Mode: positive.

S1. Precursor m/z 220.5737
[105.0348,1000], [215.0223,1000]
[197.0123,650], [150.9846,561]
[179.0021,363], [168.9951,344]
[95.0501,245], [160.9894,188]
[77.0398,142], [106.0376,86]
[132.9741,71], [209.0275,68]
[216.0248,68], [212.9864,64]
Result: Not annotated. RT 398 s.

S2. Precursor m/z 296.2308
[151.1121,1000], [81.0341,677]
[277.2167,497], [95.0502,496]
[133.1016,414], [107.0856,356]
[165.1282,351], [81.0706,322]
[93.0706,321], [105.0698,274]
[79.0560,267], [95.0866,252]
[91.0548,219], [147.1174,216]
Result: Best ion formula, uncertain: C18H31O3+. What was isolated is the M+1 isotope of that ion. RT 413 s.

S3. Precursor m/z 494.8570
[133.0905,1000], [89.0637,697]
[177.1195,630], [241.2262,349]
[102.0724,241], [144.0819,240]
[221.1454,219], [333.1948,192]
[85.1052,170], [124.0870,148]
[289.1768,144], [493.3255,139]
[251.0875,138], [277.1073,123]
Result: Fragments with one fitting formula: 144.0819 C10H10N+, 124.0870 C6H10N3+. RT 433 s.

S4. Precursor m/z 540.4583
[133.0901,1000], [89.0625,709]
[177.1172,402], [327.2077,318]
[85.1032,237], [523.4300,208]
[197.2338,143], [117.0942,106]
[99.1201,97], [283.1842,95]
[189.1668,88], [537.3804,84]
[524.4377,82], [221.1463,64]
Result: Best ion formula, uncertain: C32H62NO5+. A better scan would help confirm this. Much of the strong signal is not assigned to this ion. RT 474 s.

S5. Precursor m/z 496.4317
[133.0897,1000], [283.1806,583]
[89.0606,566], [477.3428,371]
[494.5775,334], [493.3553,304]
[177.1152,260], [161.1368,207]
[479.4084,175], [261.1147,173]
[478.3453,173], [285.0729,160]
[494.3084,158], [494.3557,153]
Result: Losses from the precursor: NH3 to 479.4084. Fragments with one fitting formula: 89.0606 C4H9O2+. Commonly read as 89.0606 (polyethylene glycol unit), though other structures fit. RT 476 s.

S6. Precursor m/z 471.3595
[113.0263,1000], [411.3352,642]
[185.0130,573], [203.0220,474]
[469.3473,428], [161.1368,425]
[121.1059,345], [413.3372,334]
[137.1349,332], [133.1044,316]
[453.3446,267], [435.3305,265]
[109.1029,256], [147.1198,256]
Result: Best ion formula, uncertain: C29H47N2O3+. A better scan would help confirm this. RT 485 s.

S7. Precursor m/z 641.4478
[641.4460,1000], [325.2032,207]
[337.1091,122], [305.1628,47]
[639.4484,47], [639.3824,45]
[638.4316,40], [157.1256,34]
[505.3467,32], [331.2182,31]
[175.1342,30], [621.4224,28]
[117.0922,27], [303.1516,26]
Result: Fragments with one fitting formula: 117.0922 C6H13O2+. RT 520 s.

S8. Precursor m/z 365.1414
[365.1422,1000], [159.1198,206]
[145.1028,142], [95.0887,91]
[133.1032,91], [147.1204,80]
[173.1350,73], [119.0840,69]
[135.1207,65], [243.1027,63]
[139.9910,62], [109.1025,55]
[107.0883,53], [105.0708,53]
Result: Fragments with one fitting formula: 109.1025 C8H13+, 105.0708 C8H9+. RT 524 s.

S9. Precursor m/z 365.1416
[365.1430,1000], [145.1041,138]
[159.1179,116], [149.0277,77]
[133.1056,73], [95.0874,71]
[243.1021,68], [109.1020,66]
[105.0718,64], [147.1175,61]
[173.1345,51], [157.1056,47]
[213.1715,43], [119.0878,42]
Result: Fragments with one fitting formula: 159.1179 C12H15+, 147.1175 C11H15+, 109.1020 C8H13+. RT 528 s.

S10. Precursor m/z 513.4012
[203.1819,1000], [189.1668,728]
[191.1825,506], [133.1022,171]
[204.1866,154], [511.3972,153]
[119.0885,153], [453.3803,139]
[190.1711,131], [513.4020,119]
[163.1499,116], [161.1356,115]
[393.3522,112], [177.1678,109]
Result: Losses from the precursor: C2H4O2 to 453.3803. Fragments with one fitting formula: 133.1022 C10H13+. RT 534 s.

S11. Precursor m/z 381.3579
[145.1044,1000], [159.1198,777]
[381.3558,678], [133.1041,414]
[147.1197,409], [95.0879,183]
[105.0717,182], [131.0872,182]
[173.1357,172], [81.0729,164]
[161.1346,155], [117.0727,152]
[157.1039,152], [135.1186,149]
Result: Not annotated. RT 539 s.

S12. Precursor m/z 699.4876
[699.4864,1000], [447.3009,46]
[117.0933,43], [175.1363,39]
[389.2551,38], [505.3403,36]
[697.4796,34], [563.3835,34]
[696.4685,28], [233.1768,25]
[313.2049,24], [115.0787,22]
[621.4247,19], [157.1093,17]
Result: Not annotated. RT 542 s.

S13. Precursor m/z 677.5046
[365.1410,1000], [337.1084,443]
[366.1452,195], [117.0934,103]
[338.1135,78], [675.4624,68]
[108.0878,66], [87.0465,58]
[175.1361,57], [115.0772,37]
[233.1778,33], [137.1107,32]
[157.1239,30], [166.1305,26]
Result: Best ion formula, uncertain: C37H70N2NaO7+. A better scan would help confirm this. RT 543 s.

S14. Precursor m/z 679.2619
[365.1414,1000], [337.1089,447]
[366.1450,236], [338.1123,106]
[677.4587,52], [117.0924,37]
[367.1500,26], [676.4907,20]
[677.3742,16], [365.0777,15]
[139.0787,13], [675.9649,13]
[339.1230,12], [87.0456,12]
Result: Ranked ion formulas (unconfirmed): C33H43O15+ (score 0.34, explains 76%). RT 549 s.

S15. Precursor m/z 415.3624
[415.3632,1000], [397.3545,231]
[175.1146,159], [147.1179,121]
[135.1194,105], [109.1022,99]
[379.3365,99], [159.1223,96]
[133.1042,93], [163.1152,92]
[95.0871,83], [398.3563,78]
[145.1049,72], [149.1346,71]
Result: Losses from the precursor: H2O to 397.3545. Fragments with one fitting formula: 147.1179 C11H15+, 109.1022 C8H13+. RT 552 s.

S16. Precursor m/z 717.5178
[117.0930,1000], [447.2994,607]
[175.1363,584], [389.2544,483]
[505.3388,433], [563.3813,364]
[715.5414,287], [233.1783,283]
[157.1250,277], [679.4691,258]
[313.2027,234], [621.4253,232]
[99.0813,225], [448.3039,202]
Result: Fragments with one fitting formula: 99.0813 C6H11O+. RT 554 s.

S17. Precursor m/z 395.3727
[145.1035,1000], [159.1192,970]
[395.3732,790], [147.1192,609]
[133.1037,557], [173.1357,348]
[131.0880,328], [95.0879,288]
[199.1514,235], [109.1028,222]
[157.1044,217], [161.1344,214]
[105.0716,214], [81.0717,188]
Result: No confident match or formula. RT 555 s.

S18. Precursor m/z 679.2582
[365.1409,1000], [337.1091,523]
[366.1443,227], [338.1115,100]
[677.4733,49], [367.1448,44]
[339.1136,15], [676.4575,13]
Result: Ranked ion formulas (unconfirmed): C31H44NaO15+ (score 0.10, explains 89%); C26H48O18P+ (score 0.10, explains 89%). RT 564 s.

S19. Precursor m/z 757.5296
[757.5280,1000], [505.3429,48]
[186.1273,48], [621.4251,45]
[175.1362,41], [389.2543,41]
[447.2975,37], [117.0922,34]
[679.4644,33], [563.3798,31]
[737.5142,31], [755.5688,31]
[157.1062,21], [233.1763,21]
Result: Best ion formula, uncertain: C42H75N2NaO6P+. Another ion of the same compound would help confirm this. RT 565 s.
Assigned peaks: 117.0922: C6H13O2+; 186.1273: C13H16N+; 389.2543: C17H39N2NaO4P+; 757.5280: precursor

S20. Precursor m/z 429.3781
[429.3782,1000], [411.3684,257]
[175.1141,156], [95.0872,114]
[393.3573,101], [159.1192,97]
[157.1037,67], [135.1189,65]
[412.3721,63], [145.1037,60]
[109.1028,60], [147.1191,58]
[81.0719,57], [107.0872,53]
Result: Losses from the precursor: H2O to 411.3684, 2 H2O to 393.3573. RT 567 s.

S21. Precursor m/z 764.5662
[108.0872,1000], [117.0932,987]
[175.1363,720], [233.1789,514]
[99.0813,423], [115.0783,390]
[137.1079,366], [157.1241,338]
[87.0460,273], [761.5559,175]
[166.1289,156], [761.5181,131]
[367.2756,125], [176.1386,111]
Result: Fragments with one fitting formula: 137.1079 C8H13N2+, 99.0813 C6H11O+. RT 581 s.

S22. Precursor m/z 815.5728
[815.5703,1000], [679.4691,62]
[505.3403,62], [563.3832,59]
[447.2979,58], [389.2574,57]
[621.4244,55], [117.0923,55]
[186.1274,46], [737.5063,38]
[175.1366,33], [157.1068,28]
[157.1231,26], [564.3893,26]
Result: Fragments with one fitting formula: 157.1231 C9H17O2+, 117.0923 C6H13O2+. RT 590 s.

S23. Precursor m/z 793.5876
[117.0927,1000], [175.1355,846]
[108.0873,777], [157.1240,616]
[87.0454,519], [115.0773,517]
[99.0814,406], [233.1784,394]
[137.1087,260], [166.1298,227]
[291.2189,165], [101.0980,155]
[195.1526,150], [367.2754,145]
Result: Fragments with one fitting formula: 137.1087 C8H13N2+, 99.0814 C6H11O+. RT 595 s.

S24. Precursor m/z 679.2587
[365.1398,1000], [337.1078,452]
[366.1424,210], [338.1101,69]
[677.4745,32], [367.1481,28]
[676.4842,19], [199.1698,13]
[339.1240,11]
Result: Ranked ion formulas (unconfirmed): C33H43O15+ (score 0.47, explains 90%). RT 598 s.

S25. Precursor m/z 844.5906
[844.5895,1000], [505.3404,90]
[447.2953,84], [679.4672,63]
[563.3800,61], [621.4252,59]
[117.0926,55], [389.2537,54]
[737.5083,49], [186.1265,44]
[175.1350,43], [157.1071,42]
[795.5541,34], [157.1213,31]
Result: Unknown. RT 604 s.

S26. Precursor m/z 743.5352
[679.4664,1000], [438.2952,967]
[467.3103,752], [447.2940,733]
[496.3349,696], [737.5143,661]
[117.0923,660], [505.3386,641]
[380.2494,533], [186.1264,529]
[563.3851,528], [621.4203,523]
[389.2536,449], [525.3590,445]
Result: Fragments with one fitting formula: 117.0923 C6H13O2+. RT 611 s.

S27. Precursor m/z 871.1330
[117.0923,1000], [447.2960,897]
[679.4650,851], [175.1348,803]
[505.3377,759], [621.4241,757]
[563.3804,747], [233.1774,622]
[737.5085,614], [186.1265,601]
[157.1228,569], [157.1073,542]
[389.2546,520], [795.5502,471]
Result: Fragments with one fitting formula: 117.0923 C6H13O2+. RT 616 s.

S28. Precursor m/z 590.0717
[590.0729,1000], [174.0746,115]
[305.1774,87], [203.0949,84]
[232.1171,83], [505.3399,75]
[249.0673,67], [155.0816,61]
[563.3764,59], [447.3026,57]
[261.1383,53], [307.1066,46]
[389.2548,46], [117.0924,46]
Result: Fragments with one fitting formula: 117.0924 C6H13O2+. RT 621 s.

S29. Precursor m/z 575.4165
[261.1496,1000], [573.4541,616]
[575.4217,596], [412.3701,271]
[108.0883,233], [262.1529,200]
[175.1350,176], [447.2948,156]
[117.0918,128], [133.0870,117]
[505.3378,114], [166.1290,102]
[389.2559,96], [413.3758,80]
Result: Fragments with one fitting formula: 133.0870 C6H13O3+, 117.0918 C6H13O2+. RT 621 s.

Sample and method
Source: Homo sapiens
Instrument: maXis
Preparation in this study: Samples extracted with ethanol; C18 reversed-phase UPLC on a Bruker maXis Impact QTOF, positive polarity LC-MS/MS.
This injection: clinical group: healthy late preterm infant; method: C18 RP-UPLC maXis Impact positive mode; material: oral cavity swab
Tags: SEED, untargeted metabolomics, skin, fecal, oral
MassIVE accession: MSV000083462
